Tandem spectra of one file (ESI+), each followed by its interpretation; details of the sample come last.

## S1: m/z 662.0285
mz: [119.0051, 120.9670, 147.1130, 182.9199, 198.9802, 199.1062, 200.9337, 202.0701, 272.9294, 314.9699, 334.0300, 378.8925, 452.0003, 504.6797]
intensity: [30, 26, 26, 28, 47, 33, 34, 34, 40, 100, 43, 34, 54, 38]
Ion formula probably C15H24N5NaO17P3+. Estimated probability 0.57. tR 310 s.
Fragment ions: m/z 199.1062 C7H16N2NaO3+ | m/z 147.1130 C6H15N2O2+
Candidates for C15H24N5O17P3 [M+Na]+, with the chance of each: ADP-ribose 1''-phosphate, Nc1ncnc2c1ncn2C1OC(COP(=O)(O)OP(=O)(O)OCC2OC(OP(=O)(O)O)C(O)C2O)C(O)C1O: 15% | ADP-ribose 2'-phosphate, Nc1ncnc2c1ncn2C1OC(COP(=O)(O)OP(=O)(O)OC2OC(CO)C(O)C2O)C(O)C1OP(=O)(O)O: 7% | Nc1ncnc2c1ncn2C1OC(COP(=O)(O)OP(=O)(O)OCC2OC(O)C(O)C2O)C(O)C1OP(=O)(O)O: 5% | Nc1ncnc2c1ncn2C1OC(COP(=O)(O)OP(=O)(O)OCC(O)C(O)C(O)C=O)C(O)C1OP(=O)(O)O: 4% | Nc1ncnc2c1ncn2C1OC(COP(=O)(O)OP(=O)(O)O)C(O)C1OC1OC(COP(=O)(O)O)C(O)C1O: 3% | other: 66%

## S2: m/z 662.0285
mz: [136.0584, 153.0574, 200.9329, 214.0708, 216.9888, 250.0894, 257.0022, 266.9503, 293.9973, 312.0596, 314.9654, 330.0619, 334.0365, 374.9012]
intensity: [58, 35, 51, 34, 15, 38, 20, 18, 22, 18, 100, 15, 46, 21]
Ion formula probably C15H24N5NaO17P3+. Estimated probability 0.57. tR 333 s.
Candidates for C15H24N5O17P3 [M+Na]+, with the chance of each: ADP-ribose 1''-phosphate, Nc1ncnc2c1ncn2C1OC(COP(=O)(O)OP(=O)(O)OCC2OC(OP(=O)(O)O)C(O)C2O)C(O)C1O: 15% | ADP-ribose 2'-phosphate, Nc1ncnc2c1ncn2C1OC(COP(=O)(O)OP(=O)(O)OC2OC(CO)C(O)C2O)C(O)C1OP(=O)(O)O: 9% | Nc1ncnc2c1ncn2C1OC(COP(=O)(O)OP(=O)(O)OCC2OC(O)C(O)C2O)C(O)C1OP(=O)(O)O: 7% | Nc1ncnc2c1ncn2C1OC(COP(=O)(O)OP(=O)(O)OCC(O)C(O)C(O)C=O)C(O)C1OP(=O)(O)O: 4% | other: 65%

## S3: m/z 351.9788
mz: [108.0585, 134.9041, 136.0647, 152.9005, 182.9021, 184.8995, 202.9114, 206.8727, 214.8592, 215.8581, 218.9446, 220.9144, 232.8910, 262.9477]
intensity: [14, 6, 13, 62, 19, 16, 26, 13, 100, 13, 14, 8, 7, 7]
Reads as inorganic or metal-containing ion. Estimated probability 0.65. tR 352 s.

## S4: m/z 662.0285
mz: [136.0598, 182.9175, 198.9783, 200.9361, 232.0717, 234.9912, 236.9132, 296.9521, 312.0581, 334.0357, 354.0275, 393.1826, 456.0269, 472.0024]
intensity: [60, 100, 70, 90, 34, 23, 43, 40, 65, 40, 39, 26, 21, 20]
Ion formula probably C15H24N5NaO17P3+. Estimated probability 0.58. tR 367 s.
Fragment ions: m/z 200.9361 C2H3O7P2+
Candidates for C15H24N5O17P3 [M+Na]+, with the chance of each: ADP-ribose 1''-phosphate, Nc1ncnc2c1ncn2C1OC(COP(=O)(O)OP(=O)(O)OCC2OC(OP(=O)(O)O)C(O)C2O)C(O)C1O: 15% | Nc1ncnc2c1ncn2C1OC(COP(=O)(O)OP(=O)(O)OCC2OC(O)C(O)C2O)C(O)C1OP(=O)(O)O: 9% | ADP-ribose 2'-phosphate, Nc1ncnc2c1ncn2C1OC(COP(=O)(O)OP(=O)(O)OC2OC(CO)C(O)C2O)C(O)C1OP(=O)(O)O: 8% | Nc1ncnc2c1ncn2C1OC(COP(=O)(O)OP(=O)(O)OCC(O)C(O)C(O)C=O)C(O)C1OP(=O)(O)O: 4% | other: 64%

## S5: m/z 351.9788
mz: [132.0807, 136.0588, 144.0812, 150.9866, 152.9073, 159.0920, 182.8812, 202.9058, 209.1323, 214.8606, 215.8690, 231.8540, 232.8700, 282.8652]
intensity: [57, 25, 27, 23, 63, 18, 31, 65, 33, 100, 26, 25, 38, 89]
Reads as inorganic or metal-containing ion. Estimated probability 0.65. tR 394 s.

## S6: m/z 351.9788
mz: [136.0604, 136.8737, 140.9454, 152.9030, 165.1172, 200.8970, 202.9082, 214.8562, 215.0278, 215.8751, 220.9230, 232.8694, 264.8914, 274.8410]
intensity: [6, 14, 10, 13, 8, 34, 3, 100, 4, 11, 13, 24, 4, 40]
Reads as inorganic or metal-containing ion. Estimated probability 0.65. tR 440 s.

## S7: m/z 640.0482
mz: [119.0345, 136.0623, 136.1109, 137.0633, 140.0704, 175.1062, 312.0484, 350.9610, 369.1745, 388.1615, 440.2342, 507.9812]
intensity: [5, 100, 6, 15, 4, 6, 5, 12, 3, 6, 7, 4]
C15H25N5O17P3+; most likely C15H24N5O17P3 as [M+H]+. No structure assigned. Estimated probability 0.74. tR 779 s.
Fragment ions: m/z 136.0623 C5H6N5+ | m/z 119.0345 C4H7O4+

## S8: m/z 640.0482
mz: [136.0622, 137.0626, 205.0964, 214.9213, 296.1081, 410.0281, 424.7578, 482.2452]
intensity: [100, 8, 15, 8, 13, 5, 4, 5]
Ion formula probably C15H25N5O17P3+. Estimated probability 0.57. tR 818 s.
Fragment ions: m/z 410.0281 C10H14N5O9P2+ | m/z 205.0964 C9H11N5O+• | m/z 136.0622 C5H6N5+
Candidates for C15H24N5O17P3 [M+H]+, with the chance of each: ADP-ribose 1''-phosphate, Nc1ncnc2c1ncn2C1OC(COP(=O)(O)OP(=O)(O)OCC2OC(OP(=O)(O)O)C(O)C2O)C(O)C1O: 8% | ADP-ribose 2'-phosphate, Nc1ncnc2c1ncn2C1OC(COP(=O)(O)OP(=O)(O)OC2OC(CO)C(O)C2O)C(O)C1OP(=O)(O)O: 7% | Nc1ncnc2c1ncn2C1OC(COP(=O)(O)OP(=O)(O)OCC2OC(O)C(O)C2O)C(O)C1OP(=O)(O)O: 3% | other: 82%

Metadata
Listed for the study as a whole: mouse, rat, dog, Homo sapiens
Instrument: 6530 QTOF
Sample metadata: time: 4 hours; material: liver microsomes
Project: sildenafil 5 species in vitro 4 hours data.
MassIVE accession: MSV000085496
